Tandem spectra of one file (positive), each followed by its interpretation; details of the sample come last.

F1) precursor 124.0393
strong (>30%): 96.044 [C5H6NO+ (loss of CO)] 124.039 [precursor]
medium (5-30%): 112.039
weak (<5%): 64.927 68.049 [C4H6N+ (loss of C2O2)] 79.054 80.049 [C5H6N+ (loss of CO2)] 81.069 96.081
Annotation: Ion C6H6NO2+, likely [M+H]+ of C6H5NO2; structure open. tR 1.8 min.

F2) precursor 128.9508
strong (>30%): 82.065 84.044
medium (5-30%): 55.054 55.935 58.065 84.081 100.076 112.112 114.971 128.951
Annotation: Unknown. tR 1.8 min.

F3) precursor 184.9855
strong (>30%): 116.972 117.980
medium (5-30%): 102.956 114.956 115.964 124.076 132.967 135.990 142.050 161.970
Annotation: Reads as inorganic or metal-containing ion. tR 1.8 min.

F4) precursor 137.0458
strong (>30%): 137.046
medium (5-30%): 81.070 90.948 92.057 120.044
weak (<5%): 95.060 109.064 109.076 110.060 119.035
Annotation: Ion C5H5N4O+, likely [M+H]+ of C5H4N4O; structure open. tR 1.8 min.

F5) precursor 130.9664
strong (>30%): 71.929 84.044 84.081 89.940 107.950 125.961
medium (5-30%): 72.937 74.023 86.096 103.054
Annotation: Probably not a sample metabolite as such: iron adduct ion, FeC2H5NO2+. tR 1.9 min.

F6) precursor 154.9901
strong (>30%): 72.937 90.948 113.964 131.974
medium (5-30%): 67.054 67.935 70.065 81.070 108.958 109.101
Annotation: Reads as inorganic or metal-containing ion. tR 1.9 min.

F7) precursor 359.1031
strong (>30%): 261.126 [C11H21N2O3S+ from *CC(C)(C)C(O)C(=O)NCCC(=O)NCCS]
medium (5-30%): 61.011 [C2H5S+] 72.044 [C3H6NO+] 88.021 [C3H6NS+] 99.055 [C4H7N2O+] 124.076 [C7H10NO+] 132.048 [C5H10NOS+ from *CCC(=O)NCCS] 142.086 [C7H12NO2+] 159.058 [C6H11N2OS+] 184.097 [C9H14NO3+]
Annotation: [M+H]+ of C11H23N2O7PS, probably Phosphopantetheine, CC(C)(COP(=O)(O)O)C(O)C(=O)NCCC(=O)NCCS. tR 2.0 min.
Ranked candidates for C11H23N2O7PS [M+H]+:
- Phosphopantetheine, CC(C)(COP(=O)(O)O)C(O)C(=O)NCCC(=O)NCCS (0.80)
- none of these (0.20)

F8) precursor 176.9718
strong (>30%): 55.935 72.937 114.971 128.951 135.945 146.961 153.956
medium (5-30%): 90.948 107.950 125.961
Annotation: Reads as inorganic or metal-containing ion. tR 2.0 min.

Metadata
Organism: Mus musculus
MS platform: Q Exactive
Sample: extract: 70% methanol; material: liver
Title: BAAT knockout mouse metabolome
